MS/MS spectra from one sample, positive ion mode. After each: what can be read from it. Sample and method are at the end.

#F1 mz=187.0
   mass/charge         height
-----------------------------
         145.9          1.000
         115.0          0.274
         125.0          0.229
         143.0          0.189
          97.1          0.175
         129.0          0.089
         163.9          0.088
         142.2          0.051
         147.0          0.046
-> Likely inorganic or metal-containing ion. This scan alone may not settle the call. Estimated probability 0.78. Eluted at 1.5 min. Energy setting: 35.

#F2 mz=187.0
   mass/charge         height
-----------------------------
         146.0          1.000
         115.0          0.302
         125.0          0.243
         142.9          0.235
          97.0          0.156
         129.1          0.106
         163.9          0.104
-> Likely inorganic or metal-containing ion. This scan alone may not settle the call. Estimated probability 0.78. Eluted at 1.5 min. Energy setting: 35.

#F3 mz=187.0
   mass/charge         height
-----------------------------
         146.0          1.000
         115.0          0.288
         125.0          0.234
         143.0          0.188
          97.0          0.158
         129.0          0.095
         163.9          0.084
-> Likely inorganic or metal-containing ion. This scan alone may not settle the call. Estimated probability 0.78. Eluted at 1.6 min. Energy setting: 35.

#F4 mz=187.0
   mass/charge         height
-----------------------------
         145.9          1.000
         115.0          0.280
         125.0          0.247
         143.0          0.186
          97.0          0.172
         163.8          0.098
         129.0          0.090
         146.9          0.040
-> Likely inorganic or metal-containing ion. This scan alone may not settle the call. Estimated probability 0.78. Eluted at 1.6 min. Energy setting: 35.

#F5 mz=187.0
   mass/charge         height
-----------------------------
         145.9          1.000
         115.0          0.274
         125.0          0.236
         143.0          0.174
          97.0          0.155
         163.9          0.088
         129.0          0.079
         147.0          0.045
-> Likely inorganic or metal-containing ion. Estimated probability 0.65. Eluted at 1.7 min. Energy setting: 35.

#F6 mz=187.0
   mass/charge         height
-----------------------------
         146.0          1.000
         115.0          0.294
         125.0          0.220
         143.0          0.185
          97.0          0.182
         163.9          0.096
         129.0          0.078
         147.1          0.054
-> Likely inorganic or metal-containing ion. This scan alone may not settle the call. Estimated probability 0.78. Eluted at 1.7 min. Energy setting: 35.

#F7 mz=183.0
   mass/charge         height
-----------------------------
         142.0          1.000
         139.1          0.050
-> Likely inorganic or metal-containing ion. This scan alone may not settle the call. Estimated probability 0.78. Eluted at 1.7 min. Energy setting: 35.

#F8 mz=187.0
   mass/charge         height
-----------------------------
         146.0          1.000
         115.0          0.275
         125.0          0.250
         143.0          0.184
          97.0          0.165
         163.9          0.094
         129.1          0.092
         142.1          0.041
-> Likely inorganic or metal-containing ion. This scan alone may not settle the call. Estimated probability 0.78. Eluted at 1.7 min. Energy setting: 35.

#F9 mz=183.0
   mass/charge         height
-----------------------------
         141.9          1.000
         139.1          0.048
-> Likely inorganic or metal-containing ion. Estimated probability 0.65. Eluted at 1.8 min. Energy setting: 35.

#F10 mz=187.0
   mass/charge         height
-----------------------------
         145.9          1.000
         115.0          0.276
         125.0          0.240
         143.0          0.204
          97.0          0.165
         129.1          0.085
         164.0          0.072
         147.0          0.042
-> Likely inorganic or metal-containing ion. This scan alone may not settle the call. Estimated probability 0.78. Eluted at 1.8 min. Energy setting: 35.

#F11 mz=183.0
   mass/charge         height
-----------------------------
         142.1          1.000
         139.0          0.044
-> Likely inorganic or metal-containing ion. This scan alone may not settle the call. Estimated probability 0.78. Eluted at 1.8 min. Energy setting: 35.

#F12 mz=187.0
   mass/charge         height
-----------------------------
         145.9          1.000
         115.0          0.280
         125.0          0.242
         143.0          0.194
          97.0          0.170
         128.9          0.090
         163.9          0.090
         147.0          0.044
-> Likely inorganic or metal-containing ion. This scan alone may not settle the call. Estimated probability 0.78. Eluted at 1.8 min. Energy setting: 35.

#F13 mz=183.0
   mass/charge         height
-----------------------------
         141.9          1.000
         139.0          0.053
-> Likely inorganic or metal-containing ion. This scan alone may not settle the call. Estimated probability 0.78. Eluted at 1.8 min. Energy setting: 35.

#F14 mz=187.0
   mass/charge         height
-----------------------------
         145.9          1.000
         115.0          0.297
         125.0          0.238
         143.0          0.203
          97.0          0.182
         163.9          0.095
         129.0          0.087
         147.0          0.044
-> Likely inorganic or metal-containing ion. This scan alone may not settle the call. Estimated probability 0.78. Eluted at 1.9 min. Energy setting: 35.

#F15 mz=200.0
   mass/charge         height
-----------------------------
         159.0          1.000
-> Likely inorganic or metal-containing ion. This scan alone may not settle the call. Estimated probability 0.78. Eluted at 1.9 min. Energy setting: 35.

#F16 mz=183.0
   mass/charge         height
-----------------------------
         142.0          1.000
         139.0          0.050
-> Likely cobalt adduct ion: CoC7H8O2+. Estimated probability 0.50. Eluted at 1.9 min. Energy setting: 35.

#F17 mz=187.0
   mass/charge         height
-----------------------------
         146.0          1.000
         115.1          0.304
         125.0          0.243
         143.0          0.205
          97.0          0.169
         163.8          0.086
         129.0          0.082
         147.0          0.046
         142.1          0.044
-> Likely inorganic or metal-containing ion. This scan alone may not settle the call. Estimated probability 0.78. Eluted at 1.9 min. Energy setting: 35.

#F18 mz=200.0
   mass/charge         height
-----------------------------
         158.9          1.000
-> Likely inorganic or metal-containing ion. This scan alone may not settle the call. Estimated probability 0.78. Eluted at 1.9 min. Energy setting: 35.

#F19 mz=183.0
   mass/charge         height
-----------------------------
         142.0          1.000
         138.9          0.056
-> Likely inorganic or metal-containing ion. This scan alone may not settle the call. Estimated probability 0.78. Eluted at 1.9 min. Energy setting: 35.

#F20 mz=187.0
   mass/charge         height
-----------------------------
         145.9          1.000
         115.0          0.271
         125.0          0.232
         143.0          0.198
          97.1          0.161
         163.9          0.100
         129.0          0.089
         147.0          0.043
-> Likely inorganic or metal-containing ion. This scan alone may not settle the call. Estimated probability 0.78. Eluted at 1.9 min. Energy setting: 35.

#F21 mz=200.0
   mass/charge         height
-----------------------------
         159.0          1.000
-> Likely inorganic or metal-containing ion. This scan alone may not settle the call. Estimated probability 0.78. Eluted at 2.0 min. Energy setting: 35.

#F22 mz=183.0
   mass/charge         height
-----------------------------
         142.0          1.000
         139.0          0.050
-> Likely inorganic or metal-containing ion. This scan alone may not settle the call. Estimated probability 0.78. Eluted at 2.0 min. Energy setting: 35.

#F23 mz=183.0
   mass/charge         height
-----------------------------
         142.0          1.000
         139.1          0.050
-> Likely inorganic or metal-containing ion. This scan alone may not settle the call. Estimated probability 0.78. Eluted at 2.0 min. Energy setting: 35.

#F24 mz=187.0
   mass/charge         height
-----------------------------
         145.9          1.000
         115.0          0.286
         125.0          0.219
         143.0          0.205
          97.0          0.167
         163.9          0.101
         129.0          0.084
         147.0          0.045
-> Likely inorganic or metal-containing ion. This scan alone may not settle the call. Estimated probability 0.78. Eluted at 2.0 min. Energy setting: 35.

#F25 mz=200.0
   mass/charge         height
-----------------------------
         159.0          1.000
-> Likely inorganic or metal-containing ion. Estimated probability 0.80. Eluted at 2.0 min. Energy setting: 35.

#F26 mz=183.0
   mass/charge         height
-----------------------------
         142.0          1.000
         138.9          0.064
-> Likely inorganic or metal-containing ion. This scan alone may not settle the call. Estimated probability 0.78. Eluted at 2.1 min. Energy setting: 35.

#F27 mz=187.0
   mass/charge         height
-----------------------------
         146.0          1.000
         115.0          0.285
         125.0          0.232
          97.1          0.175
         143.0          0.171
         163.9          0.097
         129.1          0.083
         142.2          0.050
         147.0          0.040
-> Likely inorganic or metal-containing ion. This scan alone may not settle the call. Estimated probability 0.78. Eluted at 2.1 min. Energy setting: 35.

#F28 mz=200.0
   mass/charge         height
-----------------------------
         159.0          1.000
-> Likely inorganic or metal-containing ion. This scan alone may not settle the call. Estimated probability 0.78. Eluted at 2.1 min. Energy setting: 35.

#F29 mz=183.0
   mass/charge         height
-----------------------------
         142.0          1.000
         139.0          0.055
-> Likely inorganic or metal-containing ion. This scan alone may not settle the call. Estimated probability 0.78. Eluted at 2.1 min. Energy setting: 35.

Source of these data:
Listed for the study as a whole: Physcomitrium patens, blank sample
MS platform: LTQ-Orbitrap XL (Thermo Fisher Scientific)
This injection: organism: Physcomitrium patens; treatment: 18O treatment; tissue: gametophore
Study: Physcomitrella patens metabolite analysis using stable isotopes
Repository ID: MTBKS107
